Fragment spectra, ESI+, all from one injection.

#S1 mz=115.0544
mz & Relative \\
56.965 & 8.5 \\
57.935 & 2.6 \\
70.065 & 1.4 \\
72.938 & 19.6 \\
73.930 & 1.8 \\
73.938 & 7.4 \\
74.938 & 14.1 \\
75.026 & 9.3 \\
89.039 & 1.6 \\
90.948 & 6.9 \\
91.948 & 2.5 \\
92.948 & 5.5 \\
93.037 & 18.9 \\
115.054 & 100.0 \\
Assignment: Composition C9H7+; not identified further. Another ion of the same compound would help confirm this. tR 0.5 min.

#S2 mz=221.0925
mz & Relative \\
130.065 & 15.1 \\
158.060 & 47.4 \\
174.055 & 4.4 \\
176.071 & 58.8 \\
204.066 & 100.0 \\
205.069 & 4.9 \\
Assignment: Tentatively Oxindolylalanine, NC(CC1C(=O)Nc2ccccc21)C(=O)O (C11H12N2O3, [M+H]+). (p = 0.59). tR 0.5 min.
Fragment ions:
  204.066 C11H10NO3+ (loss of NH3)
  176.071 C10H10NO2+ (loss of CH3NO)
  174.055 C10H8NO2+ (loss of CH5NO)
  158.060 C10H8NO+ (loss of CH5NO2)
  130.065 C9H8N+ (loss of C2H5NO3)
Chance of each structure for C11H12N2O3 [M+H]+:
  Oxindolylalanine, NC(CC1C(=O)Nc2ccccc21)C(=O)O 0.59
  2-amino-3-(5-hydroxy-1H-indol-4-yl)propanoic acid, NC(Cc1c(O)ccc2[nH]ccc12)C(=O)O 0.04
  3-(4-oxo-2,3-dihydro-1H-quinazolin-2-yl)propanoic acid, O=C(O)CCC1NC(=O)c2ccccc2N1 0.03
  other 0.34

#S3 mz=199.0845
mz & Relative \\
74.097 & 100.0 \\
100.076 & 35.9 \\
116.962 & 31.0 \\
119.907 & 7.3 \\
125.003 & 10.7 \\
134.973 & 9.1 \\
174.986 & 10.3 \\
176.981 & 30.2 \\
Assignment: No annotation. tR 0.5 min.

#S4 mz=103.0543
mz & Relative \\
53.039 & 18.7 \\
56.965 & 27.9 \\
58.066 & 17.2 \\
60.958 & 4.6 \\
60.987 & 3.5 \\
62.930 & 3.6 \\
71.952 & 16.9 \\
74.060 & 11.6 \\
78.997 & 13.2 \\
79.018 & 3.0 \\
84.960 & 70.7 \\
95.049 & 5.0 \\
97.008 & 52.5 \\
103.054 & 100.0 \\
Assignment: Ion formula probably C8H7+. The call may need more than this one scan. Much of the strong signal is not assigned to this ion. tR 3.2 min.

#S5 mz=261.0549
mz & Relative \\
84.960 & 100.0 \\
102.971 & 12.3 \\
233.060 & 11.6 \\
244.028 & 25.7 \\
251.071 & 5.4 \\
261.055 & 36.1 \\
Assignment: Reads as inorganic or metal-containing ion. (p = 0.80). tR 0.5 min.

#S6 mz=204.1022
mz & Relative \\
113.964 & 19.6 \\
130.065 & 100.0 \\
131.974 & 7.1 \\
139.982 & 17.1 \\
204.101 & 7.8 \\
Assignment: Tentatively Ethyl 3-indoleacetate, CCOC(=O)Cc1c[nH]c2ccccc12 (C12H13NO2, [M+H]+). (p = 0.53). tR 4.8 min.
Fragment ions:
  204.101 precursor
  130.065 C9H8N+ (loss of C3H6O2)
Chance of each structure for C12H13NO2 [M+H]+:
  Ethyl 3-indoleacetate, CCOC(=O)Cc1c[nH]c2ccccc12 0.53
  other 0.47

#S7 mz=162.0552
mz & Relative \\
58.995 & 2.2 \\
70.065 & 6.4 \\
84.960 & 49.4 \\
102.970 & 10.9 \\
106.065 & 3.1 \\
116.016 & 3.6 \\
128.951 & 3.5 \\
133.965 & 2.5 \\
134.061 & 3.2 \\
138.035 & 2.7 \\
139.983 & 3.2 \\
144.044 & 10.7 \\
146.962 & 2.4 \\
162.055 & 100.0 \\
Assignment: Reads as metal adduct ion. (p = 0.53). tR 0.3 min.

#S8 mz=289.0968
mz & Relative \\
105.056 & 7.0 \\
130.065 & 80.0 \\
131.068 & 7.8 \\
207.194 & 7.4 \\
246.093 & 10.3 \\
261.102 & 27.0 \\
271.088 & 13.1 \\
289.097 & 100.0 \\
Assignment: Likely formula C18H12N2O2 ([M+H]+, ion C18H13N2O2+). (p = 0.82). tR 3.2 min.
Fragment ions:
  289.097 precursor
  271.088 C18H11N2O+ (loss of H2O)
  261.102 C17H13N2O+ (loss of CO)
  246.093 C17H12NO+ (loss of HNCO)
  130.065 C9H8N+

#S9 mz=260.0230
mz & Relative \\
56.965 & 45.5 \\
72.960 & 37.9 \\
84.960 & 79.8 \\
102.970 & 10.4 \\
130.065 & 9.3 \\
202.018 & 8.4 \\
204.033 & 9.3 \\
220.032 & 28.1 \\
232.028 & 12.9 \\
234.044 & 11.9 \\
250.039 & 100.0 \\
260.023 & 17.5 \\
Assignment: Likely calcium adduct ion: CaC11H10NO4+. (p = 0.79). tR 3.2 min.

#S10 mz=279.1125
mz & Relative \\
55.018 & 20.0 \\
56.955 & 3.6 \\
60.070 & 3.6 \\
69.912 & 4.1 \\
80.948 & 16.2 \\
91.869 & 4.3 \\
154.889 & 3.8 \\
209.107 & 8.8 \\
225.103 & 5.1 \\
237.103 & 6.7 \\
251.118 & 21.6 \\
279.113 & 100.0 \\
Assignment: Precursor loses CO to 251.118, C2H2O to 237.103. tR 4.2 min.

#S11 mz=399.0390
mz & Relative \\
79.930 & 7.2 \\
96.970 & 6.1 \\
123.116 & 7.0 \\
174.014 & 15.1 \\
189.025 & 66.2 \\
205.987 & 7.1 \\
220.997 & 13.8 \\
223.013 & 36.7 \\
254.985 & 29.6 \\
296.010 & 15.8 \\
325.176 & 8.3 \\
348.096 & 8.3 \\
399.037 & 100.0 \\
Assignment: Candidate ion formulas, none certain: C14H17ClN2NaO6S+ (score 0.10, explains 82%). tR 0.3 min.

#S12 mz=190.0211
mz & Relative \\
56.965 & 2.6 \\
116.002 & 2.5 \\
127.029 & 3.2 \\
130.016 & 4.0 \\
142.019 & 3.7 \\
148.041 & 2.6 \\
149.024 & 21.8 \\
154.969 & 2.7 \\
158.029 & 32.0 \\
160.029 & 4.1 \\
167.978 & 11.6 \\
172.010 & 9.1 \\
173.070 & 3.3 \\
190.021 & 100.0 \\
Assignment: Precursor loses H2O to 172.010, CH4S to 142.019. tR 0.8 min.

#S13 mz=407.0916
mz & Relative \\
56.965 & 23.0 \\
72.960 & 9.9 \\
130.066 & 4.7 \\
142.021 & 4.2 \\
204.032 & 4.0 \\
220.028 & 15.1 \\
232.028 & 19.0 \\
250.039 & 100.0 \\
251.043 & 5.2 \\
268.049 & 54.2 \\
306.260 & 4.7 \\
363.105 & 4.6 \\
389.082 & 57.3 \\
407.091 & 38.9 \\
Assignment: Unassigned. tR 3.2 min.

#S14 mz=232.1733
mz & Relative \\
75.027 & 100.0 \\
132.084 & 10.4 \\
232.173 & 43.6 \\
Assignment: Likely formula C12H25NOS ([M+H]+, ion C12H26NOS+). (p = 0.85). tR 0.9 min.
Fragment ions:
  232.173 precursor
  132.084 C6H14NS+
  75.027 C3H7S+
Chance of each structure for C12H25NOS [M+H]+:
  CSCCN1C(C)(C)CC(O)CC1(C)C (in silico) 0.15
  other 0.85

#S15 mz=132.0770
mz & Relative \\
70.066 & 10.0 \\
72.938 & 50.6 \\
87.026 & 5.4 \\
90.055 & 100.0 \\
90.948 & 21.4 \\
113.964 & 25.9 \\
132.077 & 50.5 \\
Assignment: Likely Creatine, CN(CC(=O)O)C(=N)N (C4H9N3O2, [M+H]+). Class: Carboxylic acids and derivatives. (p = 0.85). tR 0.3 min.
Fragment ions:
  132.077 precursor
  90.055 C3H8NO2+ (loss of CH2N2)
Chance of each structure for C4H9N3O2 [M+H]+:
  Creatine, CN(CC(=O)O)C(=N)N 0.85
  other 0.15

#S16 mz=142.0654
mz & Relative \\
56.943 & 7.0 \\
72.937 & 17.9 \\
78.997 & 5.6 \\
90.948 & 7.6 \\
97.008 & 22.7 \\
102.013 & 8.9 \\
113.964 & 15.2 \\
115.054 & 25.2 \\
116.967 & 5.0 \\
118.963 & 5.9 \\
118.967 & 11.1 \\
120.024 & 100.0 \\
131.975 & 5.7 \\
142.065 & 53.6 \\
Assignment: Composition C10H8N+; not identified further. Another ion of the same compound would help confirm this. Much of the strong signal is not assigned to this ion. tR 0.5 min.

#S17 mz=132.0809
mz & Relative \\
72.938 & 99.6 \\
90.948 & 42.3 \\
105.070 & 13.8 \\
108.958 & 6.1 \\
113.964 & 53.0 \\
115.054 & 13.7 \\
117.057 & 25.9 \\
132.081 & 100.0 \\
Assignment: Composition C9H10N+; not identified further. Much of the strong signal is not assigned to this ion. tR 0.5 min.

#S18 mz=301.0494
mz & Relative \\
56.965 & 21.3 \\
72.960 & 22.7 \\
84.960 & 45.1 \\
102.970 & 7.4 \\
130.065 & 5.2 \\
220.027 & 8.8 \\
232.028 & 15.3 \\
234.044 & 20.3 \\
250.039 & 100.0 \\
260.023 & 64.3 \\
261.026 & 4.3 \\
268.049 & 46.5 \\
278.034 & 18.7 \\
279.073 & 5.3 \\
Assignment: Likely calcium adduct ion: CaC13H13N2O4+. (p = 0.71). tR 3.2 min.

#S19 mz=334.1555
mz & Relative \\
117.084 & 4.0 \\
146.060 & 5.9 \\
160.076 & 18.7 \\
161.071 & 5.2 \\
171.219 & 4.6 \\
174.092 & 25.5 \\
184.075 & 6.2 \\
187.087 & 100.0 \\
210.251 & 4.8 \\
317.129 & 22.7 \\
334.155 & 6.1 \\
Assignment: Tentatively Oc1ccc2[nH]cc(CC3NCCc4c3[nH]c3ccc(O)cc43)c2c1 (C20H19N3O2, [M+H]+). (p = 0.55). tR 2.4 min.
Fragment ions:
  334.155 precursor
  317.129 C20H17N2O2+ (loss of NH3)
  187.087 C11H11N2O+
  184.075 C12H10NO+
  174.092 C11H12NO+
  161.071 C9H9N2O+
  160.076 C10H10NO+
  146.060 C9H8NO+
Chance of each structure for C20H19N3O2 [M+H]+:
  Oc1ccc2[nH]cc(CC3NCCc4c3[nH]c3ccc(O)cc43)c2c1 0.55
  other 0.45

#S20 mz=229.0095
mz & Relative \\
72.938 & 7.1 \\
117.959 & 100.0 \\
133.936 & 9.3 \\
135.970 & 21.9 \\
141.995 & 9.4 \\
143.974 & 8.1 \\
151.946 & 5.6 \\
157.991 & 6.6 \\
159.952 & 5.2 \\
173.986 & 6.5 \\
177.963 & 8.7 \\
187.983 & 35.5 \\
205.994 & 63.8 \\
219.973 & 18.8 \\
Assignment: Reads as inorganic or metal-containing ion. (p = 0.65). tR 0.8 min.

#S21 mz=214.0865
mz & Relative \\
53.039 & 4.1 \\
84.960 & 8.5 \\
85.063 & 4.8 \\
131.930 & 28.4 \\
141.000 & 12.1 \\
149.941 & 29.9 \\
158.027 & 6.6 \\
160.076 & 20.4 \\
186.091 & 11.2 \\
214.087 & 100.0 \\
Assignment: Precursor loses CO to 186.091. tR 0.9 min.

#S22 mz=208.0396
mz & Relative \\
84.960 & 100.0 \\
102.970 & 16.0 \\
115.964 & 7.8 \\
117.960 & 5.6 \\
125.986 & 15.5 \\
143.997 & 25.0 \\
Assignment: Likely calcium adduct ion: CaC7H10N3O2+. (p = 0.80). tR 12.0 min.

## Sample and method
MS platform: Q Exactive
Method: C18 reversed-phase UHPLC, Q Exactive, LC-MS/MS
Run type: standard
Material: Sigma chemical standard mixture
Dataset: ONR - Primary - Standards
